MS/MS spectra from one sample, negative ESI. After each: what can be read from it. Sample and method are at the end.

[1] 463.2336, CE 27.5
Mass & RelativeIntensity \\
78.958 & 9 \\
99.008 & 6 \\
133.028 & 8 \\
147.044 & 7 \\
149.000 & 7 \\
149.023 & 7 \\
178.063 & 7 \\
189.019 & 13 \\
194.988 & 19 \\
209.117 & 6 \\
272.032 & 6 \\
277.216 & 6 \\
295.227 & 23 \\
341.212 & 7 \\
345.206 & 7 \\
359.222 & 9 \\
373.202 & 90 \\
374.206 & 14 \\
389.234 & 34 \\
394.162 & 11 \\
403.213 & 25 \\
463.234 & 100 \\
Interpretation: Ion formula probably C25H35O8-. Estimated probability 0.80.
Peak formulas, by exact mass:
463.234 precursor
403.213 C23H31O6-
389.234 C23H33O5-
373.202 C22H29O5-
359.222 C22H31O4-
341.212 C22H29O3-
295.227 C18H31O3-

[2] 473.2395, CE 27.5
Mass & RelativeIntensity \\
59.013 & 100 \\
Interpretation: Tentative formulas, best first: C24H33N4O6- 0.16.

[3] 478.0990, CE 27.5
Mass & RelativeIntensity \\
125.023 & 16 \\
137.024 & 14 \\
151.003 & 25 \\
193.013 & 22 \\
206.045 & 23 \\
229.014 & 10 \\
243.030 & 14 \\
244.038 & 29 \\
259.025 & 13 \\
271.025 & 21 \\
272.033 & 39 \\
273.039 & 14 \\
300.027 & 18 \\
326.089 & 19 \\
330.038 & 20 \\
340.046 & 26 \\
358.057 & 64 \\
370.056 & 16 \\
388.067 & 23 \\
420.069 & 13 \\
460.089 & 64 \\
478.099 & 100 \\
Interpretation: Neutral losses: H2O to 460.089.

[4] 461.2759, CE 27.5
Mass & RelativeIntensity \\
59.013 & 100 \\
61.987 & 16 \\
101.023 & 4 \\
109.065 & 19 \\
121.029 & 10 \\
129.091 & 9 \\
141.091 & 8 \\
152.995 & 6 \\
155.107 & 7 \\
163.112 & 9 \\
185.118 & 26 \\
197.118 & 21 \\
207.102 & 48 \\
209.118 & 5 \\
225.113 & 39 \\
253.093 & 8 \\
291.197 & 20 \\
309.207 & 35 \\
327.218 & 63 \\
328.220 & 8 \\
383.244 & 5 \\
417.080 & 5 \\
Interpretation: Tentative formulas, best first: C24H37N4O5- 0.20.

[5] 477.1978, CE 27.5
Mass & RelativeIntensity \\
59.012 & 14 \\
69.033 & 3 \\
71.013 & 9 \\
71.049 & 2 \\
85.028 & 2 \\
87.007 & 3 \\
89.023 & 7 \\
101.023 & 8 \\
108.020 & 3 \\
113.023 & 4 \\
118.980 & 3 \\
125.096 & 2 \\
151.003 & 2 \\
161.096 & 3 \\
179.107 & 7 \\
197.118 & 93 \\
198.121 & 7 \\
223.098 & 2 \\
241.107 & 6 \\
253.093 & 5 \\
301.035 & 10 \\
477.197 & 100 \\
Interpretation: Tentative formulas, best first: C22H29N4O8- 0.14.

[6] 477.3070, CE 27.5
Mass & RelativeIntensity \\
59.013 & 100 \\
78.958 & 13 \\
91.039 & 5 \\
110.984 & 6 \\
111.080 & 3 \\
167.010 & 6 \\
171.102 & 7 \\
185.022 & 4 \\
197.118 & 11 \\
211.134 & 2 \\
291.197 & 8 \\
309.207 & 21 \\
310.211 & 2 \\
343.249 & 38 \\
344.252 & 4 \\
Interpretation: Tentative formulas, best first: C25H41N4O5- 0.15.

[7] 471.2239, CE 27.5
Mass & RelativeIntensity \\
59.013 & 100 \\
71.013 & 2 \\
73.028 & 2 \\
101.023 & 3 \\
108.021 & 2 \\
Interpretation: Tentative formulas, best first: C24H31N4O6- 0.22.

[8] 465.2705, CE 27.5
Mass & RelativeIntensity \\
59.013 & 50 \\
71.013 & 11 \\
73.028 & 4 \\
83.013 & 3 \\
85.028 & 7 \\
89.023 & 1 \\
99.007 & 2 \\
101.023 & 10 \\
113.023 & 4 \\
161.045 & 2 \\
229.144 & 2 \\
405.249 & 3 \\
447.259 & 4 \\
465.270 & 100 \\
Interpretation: Tentative formulas, best first: C23H37N4O6- 0.12.

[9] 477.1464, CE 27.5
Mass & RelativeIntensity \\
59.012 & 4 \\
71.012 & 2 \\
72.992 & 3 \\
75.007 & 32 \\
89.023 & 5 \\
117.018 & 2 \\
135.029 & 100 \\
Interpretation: Tentative formulas, best first: C17H25N4O12- 0.20.

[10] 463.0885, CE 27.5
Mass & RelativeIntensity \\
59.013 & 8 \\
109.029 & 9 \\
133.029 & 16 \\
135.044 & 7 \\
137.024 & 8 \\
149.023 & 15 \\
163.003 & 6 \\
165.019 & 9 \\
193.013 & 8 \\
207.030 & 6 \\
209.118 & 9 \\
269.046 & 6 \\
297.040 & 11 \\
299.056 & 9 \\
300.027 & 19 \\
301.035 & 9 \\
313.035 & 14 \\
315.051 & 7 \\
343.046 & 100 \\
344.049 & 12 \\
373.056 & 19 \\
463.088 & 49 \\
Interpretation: Tentatively O=c1c(O)c(-c2ccc(O)c(O)c2)oc2c(C3OC(CO)C(O)C(O)C3O)c(O)cc(O)c12 or a related isomer (C21H20O12, [M-H]-). Estimated probability 0.50.
Peak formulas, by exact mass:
463.088 precursor
373.056 C18H13O9-
343.046 C17H11O8-
315.051 C16H11O7-
313.035 C16H9O7-
301.035 C15H9O7-
300.027 C15H8O7-•
299.056 C16H11O6-
297.040 C16H9O6-
269.046 C15H9O5-
207.030 C10H7O5-
165.019 C8H5O4-

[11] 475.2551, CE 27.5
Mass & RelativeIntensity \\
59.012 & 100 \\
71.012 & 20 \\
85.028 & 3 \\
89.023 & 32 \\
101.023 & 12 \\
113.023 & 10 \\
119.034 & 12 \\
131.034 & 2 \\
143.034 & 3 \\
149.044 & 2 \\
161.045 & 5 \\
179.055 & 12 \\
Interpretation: Tentative formulas, best first: C24H35N4O6- 0.13.

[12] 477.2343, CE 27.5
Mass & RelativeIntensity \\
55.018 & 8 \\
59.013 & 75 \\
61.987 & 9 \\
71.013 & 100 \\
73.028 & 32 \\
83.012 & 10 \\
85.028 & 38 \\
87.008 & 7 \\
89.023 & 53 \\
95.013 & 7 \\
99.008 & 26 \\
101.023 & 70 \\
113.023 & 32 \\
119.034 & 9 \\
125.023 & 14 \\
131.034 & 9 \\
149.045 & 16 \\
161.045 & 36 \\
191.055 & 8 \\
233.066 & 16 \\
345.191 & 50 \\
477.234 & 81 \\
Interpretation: Tentative formulas, best first: C23H33N4O7- 0.11.

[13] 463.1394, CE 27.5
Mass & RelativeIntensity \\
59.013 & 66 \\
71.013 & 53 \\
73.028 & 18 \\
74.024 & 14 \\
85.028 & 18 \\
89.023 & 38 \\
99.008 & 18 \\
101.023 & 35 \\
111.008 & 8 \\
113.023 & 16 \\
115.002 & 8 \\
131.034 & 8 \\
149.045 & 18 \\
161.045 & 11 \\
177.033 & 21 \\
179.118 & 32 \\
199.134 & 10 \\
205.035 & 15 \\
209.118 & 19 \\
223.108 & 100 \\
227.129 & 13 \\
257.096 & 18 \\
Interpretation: No confident match or formula.

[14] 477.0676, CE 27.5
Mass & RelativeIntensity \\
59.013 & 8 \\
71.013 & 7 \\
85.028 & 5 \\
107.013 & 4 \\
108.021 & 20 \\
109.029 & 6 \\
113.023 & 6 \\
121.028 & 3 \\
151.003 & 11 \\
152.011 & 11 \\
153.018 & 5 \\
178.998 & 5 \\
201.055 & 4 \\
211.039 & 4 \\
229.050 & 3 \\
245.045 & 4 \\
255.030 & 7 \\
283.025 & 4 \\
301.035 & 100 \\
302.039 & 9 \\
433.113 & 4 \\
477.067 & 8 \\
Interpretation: By mass alone: 108.021 C4H2N3O-. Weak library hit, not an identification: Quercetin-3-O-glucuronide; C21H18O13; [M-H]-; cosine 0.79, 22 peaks.

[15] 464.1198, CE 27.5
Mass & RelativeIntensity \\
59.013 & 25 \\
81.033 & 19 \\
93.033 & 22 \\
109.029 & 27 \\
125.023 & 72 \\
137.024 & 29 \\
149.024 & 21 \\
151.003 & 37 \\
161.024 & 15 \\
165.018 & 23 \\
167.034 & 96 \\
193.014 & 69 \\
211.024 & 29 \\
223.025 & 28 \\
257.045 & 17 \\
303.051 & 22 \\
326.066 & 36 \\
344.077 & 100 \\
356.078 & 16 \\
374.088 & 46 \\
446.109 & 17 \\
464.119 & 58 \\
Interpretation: Likely formula C21H23NO11 ([M-H]-, ion C21H22NO11-).

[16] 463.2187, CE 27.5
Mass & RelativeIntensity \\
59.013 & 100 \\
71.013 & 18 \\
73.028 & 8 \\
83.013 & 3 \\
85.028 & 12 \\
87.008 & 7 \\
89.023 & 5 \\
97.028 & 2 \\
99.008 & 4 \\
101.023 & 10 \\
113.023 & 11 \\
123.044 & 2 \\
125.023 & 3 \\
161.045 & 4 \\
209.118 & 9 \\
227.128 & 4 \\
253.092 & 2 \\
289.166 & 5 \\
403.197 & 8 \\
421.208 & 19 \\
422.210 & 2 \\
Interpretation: Tentative formulas, best first: C22H31N4O7- 0.12.

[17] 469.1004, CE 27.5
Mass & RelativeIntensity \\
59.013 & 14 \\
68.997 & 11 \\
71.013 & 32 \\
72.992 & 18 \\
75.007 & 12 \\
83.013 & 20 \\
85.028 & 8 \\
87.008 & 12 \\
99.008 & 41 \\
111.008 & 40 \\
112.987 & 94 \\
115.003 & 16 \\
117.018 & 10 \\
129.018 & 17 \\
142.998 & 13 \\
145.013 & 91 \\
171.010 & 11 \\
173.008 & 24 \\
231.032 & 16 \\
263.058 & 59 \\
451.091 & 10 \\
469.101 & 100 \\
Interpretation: Neutral losses: H2O to 451.091.

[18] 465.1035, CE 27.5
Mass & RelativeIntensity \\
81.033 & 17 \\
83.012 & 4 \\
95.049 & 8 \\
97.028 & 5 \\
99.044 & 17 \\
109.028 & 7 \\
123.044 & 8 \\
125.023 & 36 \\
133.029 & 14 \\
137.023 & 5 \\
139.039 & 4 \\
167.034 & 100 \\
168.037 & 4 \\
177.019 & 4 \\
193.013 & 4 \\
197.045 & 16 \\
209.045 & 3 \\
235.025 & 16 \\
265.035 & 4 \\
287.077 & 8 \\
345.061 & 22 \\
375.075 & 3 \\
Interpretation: Unassigned.

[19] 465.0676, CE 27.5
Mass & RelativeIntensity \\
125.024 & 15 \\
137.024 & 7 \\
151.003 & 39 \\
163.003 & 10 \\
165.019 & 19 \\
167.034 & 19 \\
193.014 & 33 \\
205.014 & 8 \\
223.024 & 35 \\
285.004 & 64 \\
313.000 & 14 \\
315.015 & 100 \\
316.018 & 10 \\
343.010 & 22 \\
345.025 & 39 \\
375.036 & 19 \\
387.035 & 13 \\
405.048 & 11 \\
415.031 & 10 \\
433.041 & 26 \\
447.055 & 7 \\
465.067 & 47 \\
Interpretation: Ion formula probably C20H17O13-. Estimated probability 0.57.
Peak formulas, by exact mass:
465.067 precursor
433.041 C19H13O12-
415.031 C19H11O11-
405.048 C18H13O11-
387.035 C18H11O10-
375.036 C17H11O10-
345.025 C16H9O9-
223.024 C10H7O6-
193.014 C9H5O5-
167.034 C8H7O4-
165.019 C8H5O4-
137.024 C7H5O3-

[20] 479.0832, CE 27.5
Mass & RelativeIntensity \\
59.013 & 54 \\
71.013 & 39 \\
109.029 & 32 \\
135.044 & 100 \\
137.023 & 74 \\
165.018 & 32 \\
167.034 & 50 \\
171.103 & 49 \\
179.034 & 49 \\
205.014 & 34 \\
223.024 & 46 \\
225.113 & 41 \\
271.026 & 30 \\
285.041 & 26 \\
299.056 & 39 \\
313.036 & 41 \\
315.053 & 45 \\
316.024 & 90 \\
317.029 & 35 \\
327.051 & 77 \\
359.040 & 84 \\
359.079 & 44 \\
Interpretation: By mass alone: 171.103 C9H15O3-.

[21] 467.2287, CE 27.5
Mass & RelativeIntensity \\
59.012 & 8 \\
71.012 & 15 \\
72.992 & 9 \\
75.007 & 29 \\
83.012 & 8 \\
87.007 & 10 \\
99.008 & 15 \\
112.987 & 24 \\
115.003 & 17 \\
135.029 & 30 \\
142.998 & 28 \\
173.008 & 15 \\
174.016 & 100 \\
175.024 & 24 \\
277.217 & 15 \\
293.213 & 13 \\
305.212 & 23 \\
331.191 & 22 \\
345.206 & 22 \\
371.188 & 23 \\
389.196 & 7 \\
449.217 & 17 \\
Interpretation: Likely formula C24H36O9 ([M-H]-, ion C24H35O9-).

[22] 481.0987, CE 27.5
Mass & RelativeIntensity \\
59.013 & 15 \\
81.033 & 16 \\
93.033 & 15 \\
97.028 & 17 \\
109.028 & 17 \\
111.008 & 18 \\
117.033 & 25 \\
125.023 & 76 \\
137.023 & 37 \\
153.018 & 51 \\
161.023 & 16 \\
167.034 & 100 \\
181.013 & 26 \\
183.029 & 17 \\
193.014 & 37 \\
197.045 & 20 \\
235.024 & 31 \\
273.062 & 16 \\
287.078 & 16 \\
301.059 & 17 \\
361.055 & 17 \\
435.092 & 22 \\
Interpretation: Tentative formulas, best first: C22H17N4O9- 0.09.

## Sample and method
Study organism: Bombax ceiba
Instrument: Q Exactive
Dataset: Reference metabolome of Bombax ceiba, several tissues, redundant spectra removed
